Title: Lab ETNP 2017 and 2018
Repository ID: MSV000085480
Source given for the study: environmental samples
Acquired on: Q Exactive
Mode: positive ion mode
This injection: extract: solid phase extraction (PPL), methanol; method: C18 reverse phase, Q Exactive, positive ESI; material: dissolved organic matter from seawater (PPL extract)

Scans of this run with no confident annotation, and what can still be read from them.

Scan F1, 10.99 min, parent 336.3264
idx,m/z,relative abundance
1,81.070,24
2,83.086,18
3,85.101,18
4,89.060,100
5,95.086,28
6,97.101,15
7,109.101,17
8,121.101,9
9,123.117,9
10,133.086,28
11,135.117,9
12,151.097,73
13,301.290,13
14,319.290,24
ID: Ion formula C22H42NO+; adduct and structure open. May be an in-source fragment. Some main peaks are unassigned, so the spectrum may be mixed.

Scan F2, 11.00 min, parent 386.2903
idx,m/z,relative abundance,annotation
1,81.070,58,C6H9+
2,83.086,64,C6H11+
3,95.086,69,C7H11+
4,97.101,59,C7H13+
5,109.101,50,C8H13+
6,111.117,31,C8H15+
7,121.101,24,C9H13+
8,123.117,26,C9H15+
9,133.101,25,C10H13+
10,301.289,33,
11,319.300,62,
12,336.327,100,
13,337.238,25,C20H33O4+ loss of CH7NO
14,368.352,60,
ID: Ion C21H40NO5+, likely [M+H]+ of C21H39NO5; structure open. A better scan would help confirm this. Confidence 0.88.

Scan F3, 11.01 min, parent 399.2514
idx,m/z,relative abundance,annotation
1,83.086,39,C6H11+
2,95.086,26,C7H11+
3,98.984,16,H4O4P+
4,101.096,30,C6H13O+
5,109.101,16,C8H13+
6,117.055,24,C5H9O3+
7,121.102,16,C9H13+
8,133.102,16,C10H13+
9,143.010,16,C2H8O5P+
10,199.073,100,C6H16O5P+
11,287.091,14,
12,299.163,33,C12H28O6P+ loss of C6H12O
13,350.241,69,
14,399.256,23,precursor
ID: Tentatively Tri(butoxyethyl)phosphate, CCCCOCCOP(=O)(OCCOCCCC)OCCOCCCC (C18H39O7P, [M+H]+). Confidence 0.62.
Structure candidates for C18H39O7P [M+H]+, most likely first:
- Tri(butoxyethyl)phosphate, CCCCOCCOP(=O)(OCCOCCCC)OCCOCCCC: 0.62
- none of these: 0.38

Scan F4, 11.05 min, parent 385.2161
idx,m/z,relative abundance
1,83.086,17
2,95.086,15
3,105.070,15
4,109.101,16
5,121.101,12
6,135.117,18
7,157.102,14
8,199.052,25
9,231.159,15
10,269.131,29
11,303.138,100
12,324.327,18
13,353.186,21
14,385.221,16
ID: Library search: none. Ranked ion formulas (unconfirmed): C27H29O2+ (71% of fragment height); C19H33N2O4S+ (76% of fragment height). Small ions: 157.102 C12H13+, 135.117 C10H15+, 121.101 C9H13+, 109.101 C8H13+, 105.070 C8H9+, 95.086 C7H11+, 83.086 C6H11+.

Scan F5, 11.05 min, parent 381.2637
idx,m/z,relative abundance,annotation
1,83.086,17,C6H11+
2,97.101,22,C7H13+
3,107.085,29,C8H11+
4,109.101,31,C8H13+
5,125.096,34,C8H13O+
6,135.081,16,C9H11O+
7,135.117,24,C10H15+
8,163.075,21,C10H11O2+
9,191.107,37,C12H15O2+ loss of C10H22O3
10,203.128,34,C10H19O4+ loss of C12H18O
11,231.159,22,C12H23O4+ loss of C10H14O
12,261.186,19,C17H25O2+ loss of C5H12O3
13,317.212,100,C20H29O3+ loss of C2H8O2
14,349.241,33,
ID: Ion C22H37O5+, likely [M+H]+ of C22H36O5; structure open. Confidence 0.87.

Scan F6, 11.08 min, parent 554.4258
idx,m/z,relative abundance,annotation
1,81.070,7,C6H9+
2,83.086,8,C6H11+
3,89.060,8,C4H9O2+
4,90.055,100,
5,95.086,7,C7H11+
6,97.101,7,C7H13+
7,109.101,10,C8H13+
8,123.117,6,C9H15+
9,135.117,7,C10H15+
10,149.133,5,C11H17+
11,252.233,5,C16H30NO+
12,255.232,94,C16H31O2+
13,312.254,43,
14,330.264,19,
ID: Ion formula C28H60NO9+; adduct and structure open. A better scan would help confirm this. Confidence 0.90.

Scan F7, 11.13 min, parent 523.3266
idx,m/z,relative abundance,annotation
1,83.050,17,C5H7O+
2,109.101,19,C8H13+
3,127.075,9,C7H11O2+
4,155.071,9,C8H11O3+
5,229.005,17,
6,245.155,13,C16H21O2+
7,299.202,13,C20H27O2+
8,327.196,10,
9,365.212,11,
10,419.260,9,C28H35O3+ loss of CH12O5
11,427.286,12,C27H39O4+ loss of C2H8O4
12,437.268,34,C28H37O4+ loss of CH10O4
13,455.280,100,C28H39O5+ loss of CH8O3
14,473.290,27,C28H41O6+ loss of CH6O2
ID: Ion C29H47O8+, likely [M+H]+ of C29H46O8; structure open. Confidence 0.86.

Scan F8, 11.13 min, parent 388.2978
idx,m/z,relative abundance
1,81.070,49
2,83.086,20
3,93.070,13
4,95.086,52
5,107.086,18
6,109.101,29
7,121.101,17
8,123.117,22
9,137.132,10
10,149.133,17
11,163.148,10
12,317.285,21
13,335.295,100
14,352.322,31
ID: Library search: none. Ranked ion formulas (unconfirmed): C21H43NO3P+ (90% of fragment height). Mass differences fit HCl to 352.322. Small ions: 163.148 C12H19+, 149.133 C11H17+, 137.132 C10H17+, 123.117 C9H15+, 121.101 C9H13+, 109.101 C8H13+, 107.086 C8H11+, 95.086 C7H11+, 93.070 C7H9+, 83.086 C6H11+, 81.070 C6H9+.
